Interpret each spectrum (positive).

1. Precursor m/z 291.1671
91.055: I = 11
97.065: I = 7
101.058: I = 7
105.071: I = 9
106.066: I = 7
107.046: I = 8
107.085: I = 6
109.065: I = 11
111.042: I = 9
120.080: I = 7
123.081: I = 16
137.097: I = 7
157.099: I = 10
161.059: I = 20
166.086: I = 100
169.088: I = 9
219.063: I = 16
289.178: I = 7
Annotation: Candidate ion formulas, none certain: C11H23N4O5+, score 0.16. Retention time: 274 s.

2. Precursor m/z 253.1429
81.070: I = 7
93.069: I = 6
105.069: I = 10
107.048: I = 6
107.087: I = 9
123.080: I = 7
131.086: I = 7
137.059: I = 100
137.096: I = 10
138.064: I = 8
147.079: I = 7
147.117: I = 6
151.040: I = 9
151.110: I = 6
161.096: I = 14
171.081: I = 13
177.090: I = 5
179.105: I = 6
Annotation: Ion C14H21O4+, likely [M+H]+ of C14H20O4; structure open. Estimated probability 0.76. Retention time: 280 s.
Annotated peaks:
179.105 = C11H15O2+ loss of C3H6O2
177.090 = C11H13O2+ loss of C3H8O2
171.081 = C12H11O+ loss of C2H10O3
161.096 = C11H13O+ loss of C3H8O3
151.110 = C10H15O+
151.040 = C8H7O3+
147.117 = C11H15+
147.079 = C10H11O+
137.096 = C9H13O+
137.059 = C8H9O2+
131.086 = C10H11+
107.087 = C8H11+
107.048 = C7H7O+
105.069 = C8H9+
93.069 = C7H9+
81.070 = C6H9+

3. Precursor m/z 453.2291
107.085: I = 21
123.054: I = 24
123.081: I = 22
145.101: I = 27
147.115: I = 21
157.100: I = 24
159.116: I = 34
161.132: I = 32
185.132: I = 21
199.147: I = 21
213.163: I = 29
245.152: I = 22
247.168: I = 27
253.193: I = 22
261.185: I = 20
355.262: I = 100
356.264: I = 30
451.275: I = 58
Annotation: Best ion formula, uncertain: C24H37O6S+. Estimated probability 0.52. Retention time: 291 s.
Annotated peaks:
355.262 = C24H35O2+ loss of H2O4S
261.185 = C17H25O2+
253.193 = C19H25+
247.168 = C16H23O2+
245.152 = C16H21O2+
213.163 = C16H21+
199.147 = C15H19+
185.132 = C14H17+
161.132 = C12H17+
159.116 = C12H15+
157.100 = C12H13+
147.115 = C11H15+
145.101 = C11H13+
107.085 = C8H11+

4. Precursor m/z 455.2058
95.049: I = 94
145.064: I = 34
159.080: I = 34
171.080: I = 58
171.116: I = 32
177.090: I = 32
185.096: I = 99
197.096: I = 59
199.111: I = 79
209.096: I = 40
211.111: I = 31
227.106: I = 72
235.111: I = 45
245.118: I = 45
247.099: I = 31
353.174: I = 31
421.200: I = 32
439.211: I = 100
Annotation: Composition C26H31O7+; not identified further. Estimated probability 0.94. Retention time: 299 s.
Annotated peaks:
353.174 = C22H25O4+
247.099 = C14H15O4+
245.118 = C15H17O3+
235.111 = C17H15O+
227.106 = C15H15O2+
211.111 = C15H15O+
209.096 = C15H13O+
199.111 = C14H15O+
197.096 = C14H13O+
185.096 = C13H13O+
177.090 = C11H13O2+
171.116 = C13H15+
171.080 = C12H11O+
159.080 = C11H11O+
145.064 = C10H9O+
95.049 = C6H7O+

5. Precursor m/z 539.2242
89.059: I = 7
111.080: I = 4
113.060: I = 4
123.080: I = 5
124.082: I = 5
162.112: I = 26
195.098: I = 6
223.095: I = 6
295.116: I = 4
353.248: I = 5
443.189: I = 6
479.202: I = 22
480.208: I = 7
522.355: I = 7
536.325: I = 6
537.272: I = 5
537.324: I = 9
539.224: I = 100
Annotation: Ion C28H36NaO9+, likely [M+Na]+ of C28H36O9; structure open. This ion alone may not settle the call. Estimated probability 0.87. Retention time: 303 s.
Annotated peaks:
539.224 = precursor
479.202 = C26H32NaO7+ loss of C2H4O2
443.189 = C28H27O5+ loss of H9NaO4
195.098 = C9H16NaO3+
113.060 = C6H9O2+
89.059 = C4H9O2+

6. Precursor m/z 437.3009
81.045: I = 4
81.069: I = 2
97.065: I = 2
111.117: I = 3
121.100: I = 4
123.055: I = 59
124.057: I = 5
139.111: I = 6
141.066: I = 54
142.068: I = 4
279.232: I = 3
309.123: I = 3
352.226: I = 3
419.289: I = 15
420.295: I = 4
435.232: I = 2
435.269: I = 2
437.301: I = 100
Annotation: Ion C24H41N2O5+, likely [M+H]+ of C24H40N2O5; structure open. Estimated probability 0.75. Retention time: 306 s.
Annotated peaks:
437.301 = precursor
419.289 = C24H39N2O4+ loss of H2O
352.226 = C23H30NO2+ loss of CH11NO3
279.232 = C18H31O2+
141.066 = C6H9N2O2+
139.111 = C9H15O+
111.117 = C8H15+
81.069 = C6H9+
81.045 = C4H5N2+

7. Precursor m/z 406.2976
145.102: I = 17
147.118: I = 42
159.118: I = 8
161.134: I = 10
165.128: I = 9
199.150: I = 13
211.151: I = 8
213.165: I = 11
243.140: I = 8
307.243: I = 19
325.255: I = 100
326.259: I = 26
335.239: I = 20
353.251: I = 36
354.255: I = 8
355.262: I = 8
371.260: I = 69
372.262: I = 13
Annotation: Tentatively 3,12-Diketocholanic acid, CC(CCC(=O)O)C1CCC2C3CCC4CC(=O)CCC4(C)C3CC(=O)C12C or a related isomer (C24H36O4, [M+NH4]+). Estimated probability 0.52. Retention time: 344 s.
Chance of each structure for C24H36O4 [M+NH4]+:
3,12-Diketocholanic acid, CC(CCC(=O)O)C1CCC2C3CCC4CC(=O)CCC4(C)C3CC(=O)C12C: 27%
3,7-Diketocholanic acid, CC(CCC(=O)O)C1CCC2C3C(=O)CC4CC(=O)CCC4(C)C3CCC12C: 7%
other: 66%
Annotated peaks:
371.260 = C24H35O3+ loss of H2O + NH3
353.251 = C24H33O2+ loss of 2 H2O + NH3
335.239 = C24H31O+ loss of H9NO3
325.255 = C23H33O+ loss of CH7NO3
307.243 = C23H31+ loss of CH9NO4
213.165 = C16H21+
199.150 = C15H19+
165.128 = C11H17O+
161.134 = C12H17+
159.118 = C12H15+
147.118 = C11H15+
145.102 = C11H13+

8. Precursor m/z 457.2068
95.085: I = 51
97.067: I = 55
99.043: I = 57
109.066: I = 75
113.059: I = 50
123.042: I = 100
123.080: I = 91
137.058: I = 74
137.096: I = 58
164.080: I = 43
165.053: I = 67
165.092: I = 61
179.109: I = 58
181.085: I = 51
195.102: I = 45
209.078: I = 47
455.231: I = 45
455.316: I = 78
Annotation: No annotation. Retention time: 349 s.

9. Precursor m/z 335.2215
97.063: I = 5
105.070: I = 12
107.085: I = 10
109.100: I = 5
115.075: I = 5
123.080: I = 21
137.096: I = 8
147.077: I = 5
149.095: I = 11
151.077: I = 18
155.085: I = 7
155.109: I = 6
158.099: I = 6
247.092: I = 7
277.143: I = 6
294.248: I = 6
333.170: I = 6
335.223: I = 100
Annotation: Best ion formula, uncertain: C20H31O4+. Estimated probability 0.80. Retention time: 350 s.
Annotated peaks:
335.223 = precursor
277.143 = C16H21O4+ loss of C4H10
155.085 = C12H11+
149.095 = C10H13O+
137.096 = C9H13O+
115.075 = C6H11O2+
109.100 = C8H13+
107.085 = C8H11+
105.070 = C8H9+
97.063 = C6H9O+

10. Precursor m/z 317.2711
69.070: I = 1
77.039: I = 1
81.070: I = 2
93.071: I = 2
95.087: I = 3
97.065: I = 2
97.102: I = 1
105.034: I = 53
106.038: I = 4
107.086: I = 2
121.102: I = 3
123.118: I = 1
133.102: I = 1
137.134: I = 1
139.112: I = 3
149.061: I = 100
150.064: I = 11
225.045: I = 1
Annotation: Ion C18H37O4+, likely [M+H]+ of C18H36O4; structure open. Retention time: 363 s.

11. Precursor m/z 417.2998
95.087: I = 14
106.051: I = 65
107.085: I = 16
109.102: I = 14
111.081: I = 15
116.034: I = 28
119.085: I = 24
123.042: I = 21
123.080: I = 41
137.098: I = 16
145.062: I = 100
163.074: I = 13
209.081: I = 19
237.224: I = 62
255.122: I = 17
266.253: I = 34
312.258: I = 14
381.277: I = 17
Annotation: Ion C21H41N2O6+, likely [M+H]+ of C21H40N2O6; structure open. This scan alone may not settle the call. Estimated probability 0.71. Retention time: 371 s.
Chance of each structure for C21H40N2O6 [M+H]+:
CCCCCCCCCCCCCC(O)CC(=O)NCC(=O)NC(CO)C(=O)O (in silico): 8%
CC(C)CCCCCCCCCCC(O)CC(=O)NCC(=O)NC(CO)C(=O)O (in silico): 5%
other: 87%
Annotated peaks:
381.277 = C21H37N2O4+ loss of 2 H2O
237.224 = C16H29O+
209.081 = C11H13O4+
163.074 = C10H11O2+
145.062 = C5H9N2O3+
137.098 = C9H13O+
119.085 = C9H11+
116.034 = C4H6NO3+
111.081 = C7H11O+
109.102 = C8H13+
107.085 = C8H11+
106.051 = C3H8NO3+

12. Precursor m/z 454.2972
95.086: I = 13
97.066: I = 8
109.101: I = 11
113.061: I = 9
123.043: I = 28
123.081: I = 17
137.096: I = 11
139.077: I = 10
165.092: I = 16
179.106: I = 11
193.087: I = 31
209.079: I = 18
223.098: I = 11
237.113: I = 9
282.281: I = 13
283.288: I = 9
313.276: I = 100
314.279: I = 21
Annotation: A weak lead: LPE 16:0, C21H44NO7P, [M+H]+. This scan alone may not settle the call. Estimated probability 0.55. Retention time: 379 s.
Annotated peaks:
313.276 = C19H37O3+
282.281 = C18H36NO+
237.113 = C13H17O4+
209.079 = C11H13O4+
193.087 = C11H13O3+
179.106 = C11H15O2+
165.092 = C10H13O2+
137.096 = C9H13O+
113.061 = C6H9O2+
109.101 = C8H13+
97.066 = C6H9O+
95.086 = C7H11+

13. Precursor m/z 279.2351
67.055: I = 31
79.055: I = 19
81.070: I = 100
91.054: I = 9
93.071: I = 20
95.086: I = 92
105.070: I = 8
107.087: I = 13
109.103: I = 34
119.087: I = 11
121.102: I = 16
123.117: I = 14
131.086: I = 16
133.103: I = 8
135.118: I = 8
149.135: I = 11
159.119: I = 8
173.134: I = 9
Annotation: Probably FA 18:3, C18H30O2, as [M+H]+. Estimated probability 0.81. Retention time: 384 s.
Annotated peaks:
135.118 = C10H15+
133.103 = C10H13+
131.086 = C10H11+
123.117 = C9H15+
119.087 = C9H11+
109.103 = C8H13+
105.070 = C8H9+
95.086 = C7H11+
93.071 = C7H9+
91.054 = C7H7+
81.070 = C6H9+
79.055 = C6H7+
67.055 = C5H7+

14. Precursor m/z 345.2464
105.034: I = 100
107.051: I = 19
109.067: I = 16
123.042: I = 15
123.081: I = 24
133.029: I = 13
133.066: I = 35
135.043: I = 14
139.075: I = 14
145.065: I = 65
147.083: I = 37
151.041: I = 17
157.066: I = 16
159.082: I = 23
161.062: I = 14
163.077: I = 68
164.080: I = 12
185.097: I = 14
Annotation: Candidate ion formulas, none certain: C19H37O3S+, score 0.36. Retention time: 389 s.

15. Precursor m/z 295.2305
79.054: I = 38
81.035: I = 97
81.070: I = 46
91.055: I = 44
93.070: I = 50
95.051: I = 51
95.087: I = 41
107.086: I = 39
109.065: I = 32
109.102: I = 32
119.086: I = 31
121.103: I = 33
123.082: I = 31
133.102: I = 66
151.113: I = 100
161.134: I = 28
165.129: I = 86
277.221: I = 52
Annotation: Neutral losses: H2O to 277.221. Low-mass fragments fit 109.102 C8H13+, 95.087 C7H11+, 93.070 C7H9+, 81.070 C6H9+. Retention time: 397 s.

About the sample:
Organism: Homo sapiens
MS platform: maXis
Method: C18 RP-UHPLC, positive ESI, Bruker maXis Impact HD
Material: feces (swab extract)
Extract: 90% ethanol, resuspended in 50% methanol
Study: feeding study
Tags: human, fecal, swab wash test
